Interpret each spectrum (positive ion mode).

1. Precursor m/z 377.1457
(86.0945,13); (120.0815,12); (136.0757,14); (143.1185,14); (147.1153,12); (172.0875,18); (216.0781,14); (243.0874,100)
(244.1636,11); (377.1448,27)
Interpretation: Tentatively Riboflavin, Cc1cc2nc3c(=O)[nH]c(=O)nc-3n(CC(O)C(O)C(O)CO)c2cc1C (C17H20N4O6, [M+H]+). Class: Pteridines and derivatives. Retention time: 112 s.
Fragment ions: 120.0815 = C8H10N+ | 136.0757 = C8H10NO+ | 143.1185 = C7H15N2O+ | 172.0875 = C10H10N3+ | 216.0781 = C11H10N3O2+ | 377.1448 = C17H21N4O6+ precursor
Structure candidates for C17H20N4O6 [M+H]+, most likely first: Riboflavin, Cc1cc2nc3c(=O)[nH]c(=O)nc-3n(CC(O)C(O)C(O)CO)c2cc1C: 0.66 | Cc1cc2nc(-c3nnco3)c(=O)n(CC(O)C(O)C(O)CO)c2cc1C: 0.09 | Cc1cc2nc3[nH]c(=O)n(CC(O)C(O)C(O)CO)c(=O)c3nc2cc1C: 0.06 | Cc1cc2nc3c(=O)[nH]c(=O)[nH]c3nc2cc1CCC(O)C(O)C(O)CO: 0.03 | something else: 0.16

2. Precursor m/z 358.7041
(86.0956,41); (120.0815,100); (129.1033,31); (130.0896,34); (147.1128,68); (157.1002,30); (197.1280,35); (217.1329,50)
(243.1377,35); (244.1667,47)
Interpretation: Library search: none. No formula scored well. Low-mass fragments fit 147.1128 C6H15N2O2+, 120.0815 C8H10N+, 86.0956 C5H12N+. Commonly read as 120.0815 (phenylalanine immonium), 86.0956 (leucine or isoleucine immonium), though other structures fit. Retention time: 112 s.

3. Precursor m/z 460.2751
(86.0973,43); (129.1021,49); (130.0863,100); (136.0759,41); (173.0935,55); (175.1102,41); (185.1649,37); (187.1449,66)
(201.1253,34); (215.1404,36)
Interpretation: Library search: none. No formula scored well. Low-mass fragments fit 86.0973 C5H12N+. Commonly read as 86.0973 (leucine or isoleucine immonium), though other structures fit. Retention time: 113 s.

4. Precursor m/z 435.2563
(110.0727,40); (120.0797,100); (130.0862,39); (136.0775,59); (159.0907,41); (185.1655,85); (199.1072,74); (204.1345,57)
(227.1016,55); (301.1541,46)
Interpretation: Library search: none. No formula scored well. Retention time: 113 s.

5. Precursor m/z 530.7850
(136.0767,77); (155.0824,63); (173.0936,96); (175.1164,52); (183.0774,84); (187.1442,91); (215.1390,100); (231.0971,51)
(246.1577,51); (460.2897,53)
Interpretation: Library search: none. No formula scored well. Retention time: 114 s.

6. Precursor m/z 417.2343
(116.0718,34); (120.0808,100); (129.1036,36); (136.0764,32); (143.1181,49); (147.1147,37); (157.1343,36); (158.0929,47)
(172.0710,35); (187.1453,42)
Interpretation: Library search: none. Tentative formulas, best first: C18H33N4O7+ (86% of fragment height). Low-mass fragments fit 172.0710 C6H10N3O3+, 129.1036 C6H13N2O+, 120.0808 C8H10N+, 116.0718 C5H10NO2+. Commonly read as 120.0808 (phenylalanine immonium), though other structures fit. Retention time: 115 s.

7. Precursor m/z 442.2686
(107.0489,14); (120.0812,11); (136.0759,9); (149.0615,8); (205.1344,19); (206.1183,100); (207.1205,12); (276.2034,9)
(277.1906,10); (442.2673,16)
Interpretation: C25H36N3O4+; most likely C25H35N3O4 as [M+H]+. No structure assigned. Retention time: 116 s.
Fragment ions: 107.0489 = C7H7O+ | 120.0812 = C8H10N+ | 136.0759 = C8H10NO+ | 149.0615 = C9H9O2+ | 205.1344 = C12H17N2O+ | 206.1183 = C12H16NO2+ | 277.1906 = C16H25N2O2+ | 442.2673 = C25H36N3O4+ precursor
Structure candidates for C25H35N3O4 [M+H]+, most likely first: NCCCCN(CCCNC(=O)CCc1ccc(O)cc1)C(=O)CCc1ccc(O)cc1 (in silico): 0.11 | O=C(CCc1ccc(O)cc1)NCCCCNCCCNC(=O)CCc1ccc(O)cc1 (in silico): 0.05 | something else: 0.84

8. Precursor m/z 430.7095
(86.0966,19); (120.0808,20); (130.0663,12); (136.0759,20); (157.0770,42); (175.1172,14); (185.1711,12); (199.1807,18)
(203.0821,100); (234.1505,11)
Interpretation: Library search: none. No formula scored well. Low-mass fragments fit 130.0663 C9H8N+, 86.0966 C5H12N+. Commonly read as 86.0966 (leucine or isoleucine immonium), though other structures fit. Retention time: 120 s.

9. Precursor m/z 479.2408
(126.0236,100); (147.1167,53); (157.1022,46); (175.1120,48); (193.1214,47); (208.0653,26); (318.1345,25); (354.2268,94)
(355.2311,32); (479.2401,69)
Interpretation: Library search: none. No formula scored well. Low-mass fragments fit 157.1022 C12H13+. Retention time: 121 s.

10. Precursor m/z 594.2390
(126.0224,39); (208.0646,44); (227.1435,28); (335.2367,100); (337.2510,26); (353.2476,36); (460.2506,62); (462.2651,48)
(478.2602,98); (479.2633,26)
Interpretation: C26H44NO10S2+; most likely C26H43NO10S2 as [M+H]+. No structure assigned. Retention time: 122 s.
Fragment ions: 126.0224 = C2H8NO3S+ | 208.0646 = C7H14NO4S+ | 227.1435 = C16H19O+ | 335.2367 = C24H31O+ | 337.2510 = C24H33O+ | 353.2476 = C24H33O2+
Structure candidates for C26H43NO10S2 [M+H]+, most likely first: CC(CCC(=O)NCCS(=O)(=O)O)C1CCC2C3C(=O)CC4CC(OS(=O)(=O)O)CCC4(C)C3CC(O)C12C (in silico): 0.04 | CC(CCC(=O)NCCS(=O)(=O)O)C1CCC2C3C(OS(=O)(=O)O)CC4CC(=O)CCC4(C)C3CC(O)C12C (in silico): 0.03 | CC(CCC(=O)NCCS(=O)(=O)O)C1CCC2C3C(O)CC4CC(=O)CCC4(C)C3CC(OS(=O)(=O)O)C12C (in silico): 0.03 | something else: 0.90

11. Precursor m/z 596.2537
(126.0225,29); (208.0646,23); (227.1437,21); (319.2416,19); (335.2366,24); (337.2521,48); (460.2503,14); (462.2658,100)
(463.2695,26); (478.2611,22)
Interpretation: Tentatively 3-Sulfocholyltaurine, CC(CCC(=O)NCCS(=O)(=O)O)C1CCC2C3C(O)CC4CC(OS(=O)(=O)O)CCC4(C)C3CC(O)C12C or a related isomer (C26H45NO10S2, [M+H]+). Class: Steroids and steroid derivatives. Retention time: 123 s.
Fragment ions: 126.0225 = C2H8NO3S+ | 208.0646 = C7H14NO4S+ | 227.1437 = C16H19O+ | 319.2416 = C24H31+ | 335.2366 = C24H31O+ | 337.2521 = C24H33O+
Structure candidates for C26H45NO10S2 [M+H]+, most likely first: 3-Sulfocholyltaurine, CC(CCC(=O)NCCS(=O)(=O)O)C1CCC2C3C(O)CC4CC(OS(=O)(=O)O)CCC4(C)C3CC(O)C12C: 0.40 | CC(CCC(=O)NCCS(=O)(=O)O)C1CCC2C3C(OS(=O)(=O)O)CC4CC(O)CCC4(C)C3CC(O)C12C: 0.13 | CC(CCC(=O)NCCS(=O)(=O)O)C1CCC2C3C(OS(=O)(=O)O)C(O)C4CC(O)CCC4(C)C3CCC12C: 0.06 | something else: 0.41

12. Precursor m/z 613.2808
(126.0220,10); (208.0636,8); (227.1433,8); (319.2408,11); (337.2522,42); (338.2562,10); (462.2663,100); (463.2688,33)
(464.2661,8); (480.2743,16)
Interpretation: Tentatively 3-Sulfocholyltaurine, CC(CCC(=O)NCCS(=O)(=O)O)C1CCC2C3C(O)CC4CC(OS(=O)(=O)O)CCC4(C)C3CC(O)C12C or a related isomer (C26H45NO10S2, [M+NH4]+). Retention time: 123 s.
Fragment ions: 126.0220 = C2H8NO3S+ | 208.0636 = C7H14NO4S+ | 227.1433 = C16H19O+
Structure candidates for C26H45NO10S2 [M+NH4]+, most likely first: 3-Sulfocholyltaurine, CC(CCC(=O)NCCS(=O)(=O)O)C1CCC2C3C(O)CC4CC(OS(=O)(=O)O)CCC4(C)C3CC(O)C12C: 0.28 | CC(CCC(=O)NCCS(=O)(=O)O)C1CCC2C3C(OS(=O)(=O)O)CC4CC(O)CCC4(C)C3CC(O)C12C: 0.14 | CC(CCC(=O)NCCS(=O)(=O)O)C1CCC2C3C(O)CC4CC(O)CCC4(C)C3CC(OS(=O)(=O)O)C12C (in silico): 0.03 | something else: 0.55

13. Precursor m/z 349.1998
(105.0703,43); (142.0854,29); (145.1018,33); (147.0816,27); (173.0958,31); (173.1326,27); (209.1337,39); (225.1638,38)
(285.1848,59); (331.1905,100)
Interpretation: C20H29O5+; most likely C20H28O5 as [M+H]+. No structure assigned. Retention time: 129 s.
Fragment ions: 105.0703 = C8H9+ | 145.1018 = C11H13+ | 147.0816 = C10H11O+ | 173.0958 = C12H13O+ | 173.1326 = C13H17+ | 225.1638 = C17H21+ | 285.1848 = C19H25O2+ (loss of CH2O2 + H2O) | 331.1905 = C20H27O4+ (loss of H2O)

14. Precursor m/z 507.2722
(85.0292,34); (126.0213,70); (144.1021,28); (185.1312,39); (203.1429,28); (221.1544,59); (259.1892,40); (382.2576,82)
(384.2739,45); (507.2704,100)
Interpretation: Ion formula probably C23H43N2O8S+. Retention time: 130 s.
Fragment ions: 85.0292 = C4H5O2+ | 144.1021 = C7H14NO2+ | 203.1429 = C14H19O+ | 221.1544 = C14H21O2+ | 259.1892 = C14H27O4+ | 384.2739 = C21H38NO5+ | 507.2704 = C23H43N2O8S+ precursor
Structure candidates for C23H42N2O8S [M+H]+, most likely first: C[N+](C)(C)CC(CC(=O)[O-])OC(=O)CCCCCCCC=CCCCC(=O)NCCS(=O)(=O)O (in silico): 0.18 | something else: 0.82

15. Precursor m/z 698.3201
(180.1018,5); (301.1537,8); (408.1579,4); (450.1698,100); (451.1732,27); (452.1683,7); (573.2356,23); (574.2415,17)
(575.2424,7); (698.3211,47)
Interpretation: C35H48N5O8S+; most likely C35H47N5O8S as [M+H]+. No structure assigned. Retention time: 131 s.
Fragment ions: 180.1018 = C10H14NO2+ | 698.3211 = C35H48N5O8S+ precursor
Structure candidates for C35H47N5O8S [M+H]+, most likely first: C=CC1=C(C)C(Cc2[nH]c(Cc3[nH]c(CC4NC(=O)C(CC)=C4C)c(C)c3CCC(=O)O)c(CCC(=O)NCCS(=O)(=O)O)c2C)NC1=O (in silico): 0.15 | something else: 0.85

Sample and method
Organism: Mus musculus
MS platform: impact
Material: feces
Genotype: ApoE knockout
Title: ApoE-Knockout Mice Hypoxia Antibiotics
Tags: Fecal, Mouse, Hypoxia
Accession: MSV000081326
